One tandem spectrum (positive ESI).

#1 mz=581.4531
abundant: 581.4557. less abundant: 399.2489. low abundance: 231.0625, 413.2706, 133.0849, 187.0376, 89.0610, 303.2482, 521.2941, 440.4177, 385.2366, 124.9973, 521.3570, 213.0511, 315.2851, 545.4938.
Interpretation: Ion formula probably C36H62NaO4+. Another ion of the same compound would help confirm this. Estimated probability 0.74. tR 193 s.

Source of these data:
Organism or sample type: Homo sapiens
Study design: Plasma lipidomics of patients with metabolic syndrome across several clinic visits, compared with control subjects. Pooled plasma, experiment pools and lipid standards serve as quality controls.
Sample: clinical group: control; material: plasma
Project: Metabolomics Workbench ST000663 - GNPS - Metabolic Syndrome Plasma Lipidomics
